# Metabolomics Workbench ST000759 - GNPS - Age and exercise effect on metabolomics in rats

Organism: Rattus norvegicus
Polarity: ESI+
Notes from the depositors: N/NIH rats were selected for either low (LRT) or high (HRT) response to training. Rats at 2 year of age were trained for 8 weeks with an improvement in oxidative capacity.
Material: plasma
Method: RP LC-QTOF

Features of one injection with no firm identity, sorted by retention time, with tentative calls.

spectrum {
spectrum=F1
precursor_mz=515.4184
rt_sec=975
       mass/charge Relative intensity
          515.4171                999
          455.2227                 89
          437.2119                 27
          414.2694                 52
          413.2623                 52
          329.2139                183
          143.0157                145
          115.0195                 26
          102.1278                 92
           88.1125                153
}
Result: Low-mass fragments fit 102.1278 C6H16N+, 88.1125 C5H14N+. Formula: undetermined. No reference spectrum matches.

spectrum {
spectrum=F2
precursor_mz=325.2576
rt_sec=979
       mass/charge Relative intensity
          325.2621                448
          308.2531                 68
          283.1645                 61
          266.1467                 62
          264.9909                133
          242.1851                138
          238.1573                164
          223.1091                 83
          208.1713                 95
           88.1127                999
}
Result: Low-mass fragments fit 88.1127 C5H14N+. Formula: undetermined. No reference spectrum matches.

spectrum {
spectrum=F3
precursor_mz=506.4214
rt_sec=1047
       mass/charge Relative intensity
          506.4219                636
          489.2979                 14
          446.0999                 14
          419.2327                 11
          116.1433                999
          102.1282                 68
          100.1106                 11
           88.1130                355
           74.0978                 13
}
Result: Formula candidates: C31H56NO4+, score 0.80. If right, neutral C31H55NO4, [M+H]+. Assuming C31H56NO4+: fragments: 116.1433 C7H18N+, 102.1282 C6H16N+, 88.1130 C5H14N+. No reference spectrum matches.

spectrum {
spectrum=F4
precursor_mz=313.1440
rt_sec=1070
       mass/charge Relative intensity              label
          313.1456                590        precursor
          296.2004                 31
          269.0346                 26
          239.0694                 45 C15H11O3+ (C4H10O lost)
          205.0856                302        C12H13O3+
          149.0229                999          C8H5O3+
          102.1283                 19
           91.0547                762            C7H7+
           88.1121                 41
           65.0400                 24
}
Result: [M+H]+ of C19H20O4; probably Benzyl butyl phthalate, CCCCOC(=O)c1ccccc1C(=O)OCc1ccccc1 or a near isomer. Class: Benzene and substituted derivatives. Confidence 0.81.
Chance of each structure for C19H20O4 [M+H]+: Benzyl butyl phthalate, CCCCOC(=O)c1ccccc1C(=O)OCc1ccccc1, p=45% | none of these, p=55%

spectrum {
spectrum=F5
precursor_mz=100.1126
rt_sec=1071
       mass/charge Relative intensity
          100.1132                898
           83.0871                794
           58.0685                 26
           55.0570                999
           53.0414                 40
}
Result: Ion formula C6H14N+; adduct and structure open.

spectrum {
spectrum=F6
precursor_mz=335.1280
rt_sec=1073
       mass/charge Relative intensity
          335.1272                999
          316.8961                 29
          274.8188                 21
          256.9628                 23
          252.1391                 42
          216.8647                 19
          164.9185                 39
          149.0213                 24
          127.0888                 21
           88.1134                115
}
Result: Ion formula C19H20NaO4+; adduct and structure open. Another ion of the same compound would help confirm this.

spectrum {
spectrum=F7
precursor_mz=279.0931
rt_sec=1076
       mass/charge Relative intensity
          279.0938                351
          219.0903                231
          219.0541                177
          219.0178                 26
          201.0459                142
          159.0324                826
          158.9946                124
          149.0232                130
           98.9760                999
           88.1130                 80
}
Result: Reads as metal adduct ion. Confidence 0.62.

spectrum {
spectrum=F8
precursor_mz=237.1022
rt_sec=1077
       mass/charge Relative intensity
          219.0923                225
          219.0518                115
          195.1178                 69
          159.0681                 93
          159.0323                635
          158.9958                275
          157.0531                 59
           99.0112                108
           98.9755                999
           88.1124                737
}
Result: Reads as metal adduct ion. Confidence 0.64.

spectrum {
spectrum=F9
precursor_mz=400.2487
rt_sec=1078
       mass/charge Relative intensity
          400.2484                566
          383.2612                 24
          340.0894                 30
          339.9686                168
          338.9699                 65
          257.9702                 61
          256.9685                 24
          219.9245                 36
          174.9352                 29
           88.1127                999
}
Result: Low-mass fragments fit 88.1127 C5H14N+. Formula candidates: C24H34NO4+, score 0.15. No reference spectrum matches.

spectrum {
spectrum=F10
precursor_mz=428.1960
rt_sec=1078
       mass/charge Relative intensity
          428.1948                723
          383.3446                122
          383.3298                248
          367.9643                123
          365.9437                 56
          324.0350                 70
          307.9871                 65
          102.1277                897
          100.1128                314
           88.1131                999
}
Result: Low-mass fragments fit 102.1277 C6H16N+, 100.1128 C6H14N+, 88.1131 C5H14N+. Formula: undetermined. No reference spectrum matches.

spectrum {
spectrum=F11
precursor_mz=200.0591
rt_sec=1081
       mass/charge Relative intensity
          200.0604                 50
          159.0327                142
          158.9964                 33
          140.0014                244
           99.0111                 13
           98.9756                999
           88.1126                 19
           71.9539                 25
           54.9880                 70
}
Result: Reads as calcium adduct ion (CaC7H14NO3+). Confidence 0.58.

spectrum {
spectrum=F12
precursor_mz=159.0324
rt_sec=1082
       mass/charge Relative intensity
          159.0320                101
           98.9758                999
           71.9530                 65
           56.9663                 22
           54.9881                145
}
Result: Reads as inorganic or metal-containing ion. Confidence 0.80.

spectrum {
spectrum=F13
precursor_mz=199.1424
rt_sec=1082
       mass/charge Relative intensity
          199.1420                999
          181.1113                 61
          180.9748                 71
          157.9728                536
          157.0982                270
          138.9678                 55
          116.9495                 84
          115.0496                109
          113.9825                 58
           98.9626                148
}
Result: Low-mass fragments fit 115.0496 C4H7N2O2+. Formula: undetermined. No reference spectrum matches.

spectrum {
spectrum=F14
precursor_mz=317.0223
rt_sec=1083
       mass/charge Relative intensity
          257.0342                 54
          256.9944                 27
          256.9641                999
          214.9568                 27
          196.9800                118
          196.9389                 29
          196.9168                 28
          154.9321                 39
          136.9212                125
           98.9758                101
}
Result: Reads as inorganic or metal-containing ion. Confidence 0.80.

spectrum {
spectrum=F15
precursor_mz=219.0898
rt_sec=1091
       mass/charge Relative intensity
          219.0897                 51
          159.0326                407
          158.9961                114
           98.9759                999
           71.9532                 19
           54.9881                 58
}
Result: Reads as metal adduct ion. Confidence 0.71.

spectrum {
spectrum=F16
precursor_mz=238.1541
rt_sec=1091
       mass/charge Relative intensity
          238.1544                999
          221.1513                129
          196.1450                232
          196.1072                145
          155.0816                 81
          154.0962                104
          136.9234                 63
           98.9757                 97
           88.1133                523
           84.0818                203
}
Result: Neutral losses: C3H6 to 196.1072. Formula candidates: C12H20N3O2+, score 0.73. Assuming C12H20N3O2+: peaks explained: 196.1450 C10H18N3O+, 196.1072 C9H14N3O2+, 155.0816 C7H11N2O2+, 154.0962 C7H12N3O+, 88.1133 C5H14N+, 84.0818 C5H10N+. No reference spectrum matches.

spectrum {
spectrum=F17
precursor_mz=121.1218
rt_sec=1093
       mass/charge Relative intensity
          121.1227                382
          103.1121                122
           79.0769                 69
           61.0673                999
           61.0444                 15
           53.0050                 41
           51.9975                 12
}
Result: Best ion formula, uncertain: C6H17O2+. Some main peaks are unassigned, so the spectrum may be mixed.

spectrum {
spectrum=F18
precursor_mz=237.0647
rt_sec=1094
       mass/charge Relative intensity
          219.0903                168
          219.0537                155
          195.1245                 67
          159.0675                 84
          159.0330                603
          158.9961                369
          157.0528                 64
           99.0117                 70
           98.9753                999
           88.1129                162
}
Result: Reads as metal adduct ion. Confidence 0.56.

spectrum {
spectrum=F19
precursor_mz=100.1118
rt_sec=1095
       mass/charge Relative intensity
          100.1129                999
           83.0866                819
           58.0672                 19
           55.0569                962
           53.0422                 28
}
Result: Ion formula C6H14N+; adduct and structure open. This scan alone may not settle the call.

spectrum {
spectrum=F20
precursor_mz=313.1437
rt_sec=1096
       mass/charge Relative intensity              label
          313.1467                446        precursor
          294.9212                 37
          254.1540                 21
          253.0511                 20
          239.0699                 33
          212.1367                 21
          205.0856                297        C12H13O3+
          149.0226                999          C8H5O3+
           91.0550                721            C7H7+
           65.0391                 19
}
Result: [M+H]+ of C19H20O4; probably Benzyl butyl phthalate, CCCCOC(=O)c1ccccc1C(=O)OCc1ccccc1 or a near isomer. Confidence 0.81.
Chance of each structure for C19H20O4 [M+H]+: Benzyl butyl phthalate, CCCCOC(=O)c1ccccc1C(=O)OCc1ccccc1, p=45% | none of these, p=55%

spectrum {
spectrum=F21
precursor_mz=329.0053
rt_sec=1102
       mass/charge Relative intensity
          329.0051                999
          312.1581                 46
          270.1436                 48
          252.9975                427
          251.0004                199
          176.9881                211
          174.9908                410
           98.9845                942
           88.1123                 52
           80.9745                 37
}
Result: Best ion formula, uncertain: C9H19Cl3O4P+. The selected precursor is its M+2 isotope peak.

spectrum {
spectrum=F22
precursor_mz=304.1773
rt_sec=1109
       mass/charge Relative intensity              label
          304.1749                410        precursor
          287.1462                194
          244.1380                 58
          244.0473                 66
          244.0102                 66
          243.9643                 72
          200.0957                 60
          183.9528                 69
          113.0601                999          C6H9O2+
           88.1134                138
}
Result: [M+NH4]+ of C14H22O6; best candidate, uncertain: C=C(C)C(=O)OCCOCCOCCOC(=O)C(=C)C. This scan alone may not settle the call. Confidence 0.58.
Chance of each structure for C14H22O6 [M+NH4]+: C=C(C)C(=O)OCCOCCOCCOC(=O)C(=C)C, p=58% | none of these, p=42%

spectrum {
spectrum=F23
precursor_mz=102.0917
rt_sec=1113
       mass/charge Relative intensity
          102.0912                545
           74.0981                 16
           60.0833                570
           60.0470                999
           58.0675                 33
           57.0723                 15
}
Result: Best ion formula, uncertain: C5H12NO+.

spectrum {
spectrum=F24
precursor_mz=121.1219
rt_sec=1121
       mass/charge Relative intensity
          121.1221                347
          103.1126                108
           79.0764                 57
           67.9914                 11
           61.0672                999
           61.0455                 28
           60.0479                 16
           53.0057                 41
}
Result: Best ion formula, uncertain: C6H17O2+. Some main peaks are unassigned, so the spectrum may be mixed.

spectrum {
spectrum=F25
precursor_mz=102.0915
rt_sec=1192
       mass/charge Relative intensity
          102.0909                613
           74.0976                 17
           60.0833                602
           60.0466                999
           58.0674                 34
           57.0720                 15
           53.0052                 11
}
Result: Best ion formula, uncertain: C5H12NO+.
